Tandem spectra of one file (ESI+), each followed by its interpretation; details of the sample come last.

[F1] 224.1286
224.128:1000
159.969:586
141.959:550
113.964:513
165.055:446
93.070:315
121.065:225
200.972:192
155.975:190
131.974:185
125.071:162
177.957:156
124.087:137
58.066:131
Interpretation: Ion formula probably C12H18NO3+. Some main peaks are unassigned, so the spectrum may be mixed. Elutes at 3.5 min.

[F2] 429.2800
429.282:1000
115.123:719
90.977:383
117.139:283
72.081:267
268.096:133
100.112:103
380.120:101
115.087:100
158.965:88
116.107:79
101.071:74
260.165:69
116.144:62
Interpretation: The ion is C21H42NaO7+. This ion alone may not settle the call. Some main peaks are unassigned, so the spectrum may be mixed. Elutes at 3.6 min.

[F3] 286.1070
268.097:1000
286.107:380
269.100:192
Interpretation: [M+H]+ of C16H15NO4, probably Coumarin 343, O=C(O)c1cc2cc3c4c(c2oc1=O)CCCN4CCC3. Likely class: Coumarins and derivatives. Elutes at 3.6 min.
Possible structures for C16H15NO4 [M+H]+ (probability): Coumarin 343, O=C(O)c1cc2cc3c4c(c2oc1=O)CCCN4CCC3: 82%; something else: 18%
Peak assignments: m/z 286.107 C16H16NO4+ (precursor); m/z 268.097 C16H14NO3+ loss of H2O

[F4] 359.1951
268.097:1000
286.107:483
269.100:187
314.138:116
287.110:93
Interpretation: Ion formula probably C20H27N2O4+. Some main peaks are unassigned, so the spectrum may be mixed. Elutes at 3.6 min.

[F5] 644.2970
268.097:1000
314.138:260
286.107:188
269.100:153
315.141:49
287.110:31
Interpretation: Tentatively Coumarin 314, CCOC(=O)c1cc2cc3c4c(c2oc1=O)CCCN4CCC3 (C18H19NO4, [2M+NH4]+). This ion alone may not settle the call. Elutes at 3.6 min.
Peak assignments: m/z 314.138 C18H20NO4+; m/z 286.107 C16H16NO4+; m/z 268.097 C16H14NO3+

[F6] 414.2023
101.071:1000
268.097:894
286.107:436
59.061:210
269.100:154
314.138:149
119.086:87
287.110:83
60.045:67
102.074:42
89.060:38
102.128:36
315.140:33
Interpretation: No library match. Ranked ion formulas (unconfirmed): C22H28N3O5+ (score 0.54, explains 81%). Top candidate: [M+H]+ of C22H27N3O5. If C22H28N3O5+: main product ions: 314.138 C18H20NO4+, 286.107 C16H16NO4+, 268.097 C16H14NO3+, 119.086 C9H11+, 101.071 C4H9N2O+, 60.045 C2H6NO+, 59.061 C2H7N2+. Elutes at 3.6 min.

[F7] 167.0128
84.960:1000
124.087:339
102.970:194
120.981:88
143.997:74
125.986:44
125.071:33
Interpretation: Reads as calcium adduct ion (CaC5H7N2O2+). Elutes at 3.7 min.

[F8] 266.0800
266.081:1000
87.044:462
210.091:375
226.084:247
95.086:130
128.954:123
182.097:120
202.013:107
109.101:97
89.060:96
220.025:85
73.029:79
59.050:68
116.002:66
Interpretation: Ion formula probably C16H12NO3+. This scan alone may not settle the call. Elutes at 3.7 min.

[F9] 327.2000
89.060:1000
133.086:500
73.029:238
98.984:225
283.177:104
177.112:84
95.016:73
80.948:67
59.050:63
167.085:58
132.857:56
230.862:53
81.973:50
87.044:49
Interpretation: Tentatively heptaethylene glycol, OCCOCCOCCOCCOCCOCCOCCO (C14H30O8, [M+H]+). Elutes at 3.7 min.
Possible structures for C14H30O8 [M+H]+ (probability): heptaethylene glycol, OCCOCCOCCOCCOCCOCCOCCO: 57%; something else: 43%
Peak assignments: m/z 283.177 C12H27O7+ loss of C2H4O; m/z 177.112 C8H17O4+; m/z 167.085 C13H11+; m/z 133.086 C6H13O3+; m/z 89.060 C4H9O2+; m/z 87.044 C4H7O2+; m/z 73.029 C3H5O2+; m/z 59.050 C3H7O+

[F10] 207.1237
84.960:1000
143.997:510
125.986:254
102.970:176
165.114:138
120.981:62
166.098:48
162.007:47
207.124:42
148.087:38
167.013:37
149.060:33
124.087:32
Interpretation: Ion formula probably C10H15N4O+. The call may need more than this one scan. Some main peaks are unassigned, so the spectrum may be mixed. Elutes at 3.7 min.

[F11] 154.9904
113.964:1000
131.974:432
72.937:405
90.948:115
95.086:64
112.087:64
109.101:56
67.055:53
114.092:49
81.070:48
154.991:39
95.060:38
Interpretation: Likely inorganic or metal-containing ion. Elutes at 3.7 min.

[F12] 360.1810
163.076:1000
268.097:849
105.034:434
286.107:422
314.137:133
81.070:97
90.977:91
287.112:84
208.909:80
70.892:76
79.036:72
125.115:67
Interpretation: Ion formula probably C20H26NO5+. Elutes at 3.7 min.
Peak assignments: m/z 286.107 C16H16NO4+ loss of C4H10O; m/z 163.076 C10H11O2+; m/z 105.034 C7H5O+; m/z 81.070 C6H9+

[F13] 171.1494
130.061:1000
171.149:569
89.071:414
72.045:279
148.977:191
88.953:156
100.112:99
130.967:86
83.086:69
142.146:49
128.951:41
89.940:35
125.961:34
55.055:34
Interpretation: Ion C9H19N2O+, likely [M+H]+ of C9H18N2O; structure open. Some main peaks are unassigned, so the spectrum may be mixed. Elutes at 3.7 min.

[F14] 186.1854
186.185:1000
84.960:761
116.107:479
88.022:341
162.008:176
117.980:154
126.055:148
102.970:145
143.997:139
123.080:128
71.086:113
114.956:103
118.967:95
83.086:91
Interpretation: Ion C11H24NO+, likely [M+H]+ of C11H23NO; structure open. Some main peaks are unassigned, so the spectrum may be mixed. Elutes at 3.8 min.

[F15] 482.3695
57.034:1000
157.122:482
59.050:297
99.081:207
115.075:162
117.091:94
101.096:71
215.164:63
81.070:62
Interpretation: Ion C24H52NO8+, likely [M+NH4]+ of C24H48O8; structure open. Likely class: Organooxygen compounds. Elutes at 3.8 min.
Possible structures for C24H48O8 [M+NH4]+ (probability): C=CCOCC(C)OCC(C)OCC(C)OCC(C)OCC(C)OCC(C)OCC(C)O (in silico): 22%; something else: 78%
Peak assignments: m/z 215.164 C12H23O3+; m/z 157.122 C9H17O2+; m/z 117.091 C6H13O2+; m/z 115.075 C6H11O2+; m/z 101.096 C6H13O+; m/z 99.081 C6H11O+; m/z 81.070 C6H9+; m/z 59.050 C3H7O+; m/z 57.034 C3H5O+

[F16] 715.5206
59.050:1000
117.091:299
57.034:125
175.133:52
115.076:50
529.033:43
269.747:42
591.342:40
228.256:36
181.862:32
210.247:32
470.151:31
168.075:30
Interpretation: [M+H]+ of C36H74O13, probably PPG (12), CC(O)COC(C)COC(C)COC(C)COC(C)COC(C)COC(C)COC(C)COC(C)COC(C)COC(C)COC(C)CO. Elutes at 3.9 min.
Possible structures for C36H74O13 [M+H]+ (probability): PPG (12), CC(O)COC(C)COC(C)COC(C)COC(C)COC(C)COC(C)COC(C)COC(C)COC(C)COC(C)COC(C)CO: 86%; something else: 14%
Peak assignments: m/z 175.133 C9H19O3+; m/z 117.091 C6H13O2+; m/z 115.076 C6H11O2+; m/z 59.050 C3H7O+; m/z 57.034 C3H5O+

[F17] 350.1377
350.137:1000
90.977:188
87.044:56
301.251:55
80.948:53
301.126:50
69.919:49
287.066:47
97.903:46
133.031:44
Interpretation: Ion formula probably C19H21NNaO4+. This scan alone may not settle the call. Elutes at 3.9 min.

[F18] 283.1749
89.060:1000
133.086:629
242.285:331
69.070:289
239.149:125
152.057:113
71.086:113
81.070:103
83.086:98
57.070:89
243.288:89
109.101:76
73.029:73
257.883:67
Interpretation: Likely Hexaethylene glycol, OCCOCCOCCOCCOCCOCCO or a close isomer (C12H26O7, [M+H]+). Likely class: Organooxygen compounds. Elutes at 3.9 min.
Possible structures for C12H26O7 [M+H]+ (probability): Hexaethylene glycol, OCCOCCOCCOCCOCCOCCO: 43%; something else: 57%
Peak assignments: m/z 239.149 C10H23O6+ loss of C2H4O; m/z 133.086 C6H13O3+; m/z 109.101 C8H13+; m/z 89.060 C4H9O2+; m/z 83.086 C6H11+; m/z 81.070 C6H9+; m/z 73.029 C3H5O2+; m/z 71.086 C5H11+; m/z 69.070 C5H9+; m/z 57.070 C4H9+

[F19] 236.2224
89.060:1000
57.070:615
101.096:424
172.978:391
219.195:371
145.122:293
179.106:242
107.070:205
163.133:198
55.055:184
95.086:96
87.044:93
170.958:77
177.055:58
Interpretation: [M+NH4]+ of C12H26O3, probably 1-[2-(2-butoxyethoxy)ethoxy]butane, CCCCOCCOCCOCCCC. Elutes at 3.9 min.
Possible structures for C12H26O3 [M+NH4]+ (probability): 1-[2-(2-butoxyethoxy)ethoxy]butane, CCCCOCCOCCOCCCC: 74%; something else: 26%
Peak assignments: m/z 219.195 C12H27O3+ loss of NH3; m/z 163.133 C8H19O3+ loss of C4H11N; m/z 107.070 C4H11O3+; m/z 101.096 C6H13O+; m/z 95.086 C7H11+; m/z 87.044 C4H7O2+; m/z 57.070 C4H9+; m/z 55.055 C4H7+

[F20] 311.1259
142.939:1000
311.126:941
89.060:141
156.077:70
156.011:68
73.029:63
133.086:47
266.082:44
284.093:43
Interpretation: Ion formula probably C19H19O4+. The call may need more than this one scan. Elutes at 3.9 min.

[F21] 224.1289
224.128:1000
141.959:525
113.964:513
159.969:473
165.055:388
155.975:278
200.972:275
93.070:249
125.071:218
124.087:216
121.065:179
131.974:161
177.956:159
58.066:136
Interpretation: Ion formula probably C12H18NO3+. Some main peaks are unassigned, so the spectrum may be mixed. Elutes at 3.9 min.

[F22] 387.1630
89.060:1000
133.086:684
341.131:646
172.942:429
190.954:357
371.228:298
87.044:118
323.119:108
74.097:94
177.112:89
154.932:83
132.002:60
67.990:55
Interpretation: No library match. No formula scored well. Low-mass fragments fit 89.060 C4H9O2+, 87.044 C4H7O2+, 74.097 C4H12N+. Possible markers: 89.060 (polyethylene glycol unit). Elutes at 3.9 min.

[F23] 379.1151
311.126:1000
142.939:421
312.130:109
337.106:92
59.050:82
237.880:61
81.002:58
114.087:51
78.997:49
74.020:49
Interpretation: Ion C20H20NaO6+, likely [M+Na]+ of C20H20O6; structure open. This scan alone may not settle the call. Elutes at 3.9 min.
Peak assignments: m/z 59.050 C3H7O+

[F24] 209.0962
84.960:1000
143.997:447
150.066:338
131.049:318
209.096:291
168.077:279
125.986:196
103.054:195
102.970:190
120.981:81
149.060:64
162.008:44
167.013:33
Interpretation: Reads as calcium adduct ion (CaC9H17N2O+). Elutes at 3.9 min.

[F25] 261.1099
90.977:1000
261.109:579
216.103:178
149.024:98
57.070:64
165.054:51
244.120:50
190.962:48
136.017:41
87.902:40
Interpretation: Likely inorganic or metal-containing ion. Elutes at 3.9 min.

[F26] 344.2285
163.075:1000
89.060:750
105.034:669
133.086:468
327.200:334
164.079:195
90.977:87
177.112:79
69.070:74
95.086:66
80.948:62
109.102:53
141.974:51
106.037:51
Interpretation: [M+NH4]+ of C14H30O8, probably heptaethylene glycol, OCCOCCOCCOCCOCCOCCOCCO. Likely class: Organooxygen compounds. Elutes at 4.0 min.
Possible structures for C14H30O8 [M+NH4]+ (probability): heptaethylene glycol, OCCOCCOCCOCCOCCOCCOCCO: 87%; something else: 13%
Peak assignments: m/z 327.200 C14H31O8+ loss of NH3; m/z 177.112 C8H17O4+; m/z 163.075 C10H11O2+; m/z 133.086 C6H13O3+; m/z 109.102 C8H13+; m/z 105.034 C7H5O+; m/z 95.086 C7H11+; m/z 89.060 C4H9O2+; m/z 69.070 C5H9+

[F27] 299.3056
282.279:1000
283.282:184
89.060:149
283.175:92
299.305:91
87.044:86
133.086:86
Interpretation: Ion C18H39N2O+, likely [M+H]+ of C18H38N2O; structure open. Elutes at 4.0 min.
Possible structures for C18H38N2O [M+H]+ (probability): N-(2-aminoethyl)hexadecanamide, CCCCCCCCCCCCCCCC(=O)NCCN: 27%; CCCCCCCCCCCCCCC(=O)NCCCN (in silico): 8%; something else: 65%
Peak assignments: m/z 299.305 C18H39N2O+ (precursor); m/z 282.279 C18H36NO+ loss of NH3

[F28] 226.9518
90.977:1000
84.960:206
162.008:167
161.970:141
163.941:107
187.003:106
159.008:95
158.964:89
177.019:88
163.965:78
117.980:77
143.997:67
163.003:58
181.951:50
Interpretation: Reads as salt cluster ion (C3HO4F3Na3+). Elutes at 4.0 min.

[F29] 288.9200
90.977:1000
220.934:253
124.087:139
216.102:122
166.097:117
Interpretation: Likely inorganic or metal-containing ion. Elutes at 4.0 min.

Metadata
Source: Homo sapiens
Acquired on: Q Exactive
Method: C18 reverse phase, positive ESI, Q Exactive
Extract: ethanol-water (9:1)
Run type: standard
Keywords: SEED, untargeted metabolomics, fecal
Repository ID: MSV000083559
